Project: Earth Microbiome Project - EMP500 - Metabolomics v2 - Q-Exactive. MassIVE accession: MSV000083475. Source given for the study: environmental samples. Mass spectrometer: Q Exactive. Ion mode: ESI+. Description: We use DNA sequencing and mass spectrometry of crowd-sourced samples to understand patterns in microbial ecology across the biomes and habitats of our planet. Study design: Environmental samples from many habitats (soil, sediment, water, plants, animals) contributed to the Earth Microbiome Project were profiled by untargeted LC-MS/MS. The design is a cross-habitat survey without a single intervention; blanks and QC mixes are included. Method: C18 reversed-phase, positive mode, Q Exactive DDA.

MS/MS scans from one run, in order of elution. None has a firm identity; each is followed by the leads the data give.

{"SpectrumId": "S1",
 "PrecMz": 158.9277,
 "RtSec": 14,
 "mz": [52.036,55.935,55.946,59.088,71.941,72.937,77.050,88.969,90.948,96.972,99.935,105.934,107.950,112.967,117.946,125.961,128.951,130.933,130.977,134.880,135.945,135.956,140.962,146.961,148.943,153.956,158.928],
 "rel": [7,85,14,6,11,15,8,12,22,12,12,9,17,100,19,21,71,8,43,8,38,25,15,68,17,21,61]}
Reads as inorganic or metal-containing ion. Estimated probability 0.65.

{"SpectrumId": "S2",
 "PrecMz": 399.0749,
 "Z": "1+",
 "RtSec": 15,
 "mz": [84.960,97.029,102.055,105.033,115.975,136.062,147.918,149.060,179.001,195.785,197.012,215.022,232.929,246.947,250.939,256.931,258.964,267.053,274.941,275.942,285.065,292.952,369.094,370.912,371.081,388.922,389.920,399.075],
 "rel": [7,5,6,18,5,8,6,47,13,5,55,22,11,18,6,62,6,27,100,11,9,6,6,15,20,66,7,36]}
Reads as inorganic or metal-containing ion. Estimated probability 0.80.

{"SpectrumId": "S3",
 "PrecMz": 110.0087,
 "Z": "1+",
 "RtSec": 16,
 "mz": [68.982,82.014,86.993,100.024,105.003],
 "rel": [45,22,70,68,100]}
Likely magnesium adduct ion: MgC3H4NO2+. Estimated probability 0.97.

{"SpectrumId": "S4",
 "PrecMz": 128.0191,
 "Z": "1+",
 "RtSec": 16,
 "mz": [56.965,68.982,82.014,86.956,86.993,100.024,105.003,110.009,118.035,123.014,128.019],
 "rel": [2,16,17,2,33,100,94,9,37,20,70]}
Likely magnesium adduct ion: MgC3H6NO3+. Estimated probability 0.73.

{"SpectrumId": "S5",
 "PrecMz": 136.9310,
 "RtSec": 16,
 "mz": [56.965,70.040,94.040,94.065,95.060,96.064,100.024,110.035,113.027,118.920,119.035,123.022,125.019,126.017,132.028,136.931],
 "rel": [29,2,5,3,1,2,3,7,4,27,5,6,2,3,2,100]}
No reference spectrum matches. No formula scored well. Losses from the precursor: H2O to 118.920, HPO3 to 56.965.

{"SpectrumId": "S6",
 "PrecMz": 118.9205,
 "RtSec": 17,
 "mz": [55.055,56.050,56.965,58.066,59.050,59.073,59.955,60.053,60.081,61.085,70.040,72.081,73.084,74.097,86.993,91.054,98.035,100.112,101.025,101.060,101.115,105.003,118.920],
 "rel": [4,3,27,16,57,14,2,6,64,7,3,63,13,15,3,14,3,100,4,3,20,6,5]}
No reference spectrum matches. No formula scored well.

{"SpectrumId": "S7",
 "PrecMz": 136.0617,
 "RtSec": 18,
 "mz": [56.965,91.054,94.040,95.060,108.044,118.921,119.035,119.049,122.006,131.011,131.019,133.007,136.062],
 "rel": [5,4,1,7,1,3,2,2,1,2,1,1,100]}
Best ion formula, uncertain: C5H6N5+.

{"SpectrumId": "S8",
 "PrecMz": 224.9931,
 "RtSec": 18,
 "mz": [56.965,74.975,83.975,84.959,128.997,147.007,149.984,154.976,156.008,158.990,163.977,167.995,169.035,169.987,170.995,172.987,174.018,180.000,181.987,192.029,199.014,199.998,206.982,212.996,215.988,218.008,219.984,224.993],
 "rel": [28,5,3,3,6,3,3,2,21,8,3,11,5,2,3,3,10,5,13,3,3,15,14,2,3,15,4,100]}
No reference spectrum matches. No formula scored well. Losses from the precursor: H2O to 206.982, HNCO to 181.987.

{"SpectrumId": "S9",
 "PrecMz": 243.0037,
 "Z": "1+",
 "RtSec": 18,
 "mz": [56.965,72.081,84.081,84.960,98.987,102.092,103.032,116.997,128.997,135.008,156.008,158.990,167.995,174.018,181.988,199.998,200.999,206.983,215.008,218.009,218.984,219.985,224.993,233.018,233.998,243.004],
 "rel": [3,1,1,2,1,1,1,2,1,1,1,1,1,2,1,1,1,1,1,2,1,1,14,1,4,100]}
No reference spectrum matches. No formula scored well. Losses from the precursor: H2O to 224.993, HNCO to 199.998.

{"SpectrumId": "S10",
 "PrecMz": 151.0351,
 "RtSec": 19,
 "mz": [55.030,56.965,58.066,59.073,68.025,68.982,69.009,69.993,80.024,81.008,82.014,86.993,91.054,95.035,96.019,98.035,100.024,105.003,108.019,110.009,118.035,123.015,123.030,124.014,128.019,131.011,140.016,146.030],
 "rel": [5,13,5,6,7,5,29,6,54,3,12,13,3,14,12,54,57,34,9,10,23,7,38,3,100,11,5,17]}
Likely magnesium adduct ion: MgC5H7N2O2+. A better scan would help confirm this. Estimated probability 0.77.

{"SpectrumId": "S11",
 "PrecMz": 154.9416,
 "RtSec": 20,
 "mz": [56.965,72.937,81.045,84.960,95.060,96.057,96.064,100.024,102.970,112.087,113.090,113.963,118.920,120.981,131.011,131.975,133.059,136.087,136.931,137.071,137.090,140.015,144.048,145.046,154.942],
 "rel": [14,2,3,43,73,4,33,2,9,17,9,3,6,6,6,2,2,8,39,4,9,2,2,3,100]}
Reads as inorganic or metal-containing ion. A better scan would help confirm this. Estimated probability 0.78.

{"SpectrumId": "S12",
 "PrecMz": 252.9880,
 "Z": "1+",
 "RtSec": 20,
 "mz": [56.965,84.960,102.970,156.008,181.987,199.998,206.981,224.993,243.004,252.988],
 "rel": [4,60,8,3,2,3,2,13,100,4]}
Likely calcium adduct ion: CaC6H5N4O5+. Estimated probability 0.62.

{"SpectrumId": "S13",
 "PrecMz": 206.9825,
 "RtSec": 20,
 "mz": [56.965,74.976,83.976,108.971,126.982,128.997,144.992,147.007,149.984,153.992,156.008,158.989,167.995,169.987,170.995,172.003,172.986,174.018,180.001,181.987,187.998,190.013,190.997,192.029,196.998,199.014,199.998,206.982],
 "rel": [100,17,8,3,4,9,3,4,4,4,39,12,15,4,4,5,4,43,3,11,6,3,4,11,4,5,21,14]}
Likely calcium adduct ion: CaC5H3N4O3+. Estimated probability 0.68.

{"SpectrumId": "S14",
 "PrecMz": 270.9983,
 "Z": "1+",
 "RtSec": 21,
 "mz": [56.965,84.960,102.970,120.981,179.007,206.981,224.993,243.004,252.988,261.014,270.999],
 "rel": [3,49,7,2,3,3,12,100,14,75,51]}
Likely calcium adduct ion: CaC6H7N4O6+. Estimated probability 0.55.

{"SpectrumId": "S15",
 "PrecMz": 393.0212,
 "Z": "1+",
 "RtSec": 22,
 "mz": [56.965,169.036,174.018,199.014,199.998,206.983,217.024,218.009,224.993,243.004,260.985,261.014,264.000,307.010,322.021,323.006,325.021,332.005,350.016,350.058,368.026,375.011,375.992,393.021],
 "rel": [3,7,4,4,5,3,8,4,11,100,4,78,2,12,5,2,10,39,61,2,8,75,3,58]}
Reads as metal adduct ion. Estimated probability 0.58.
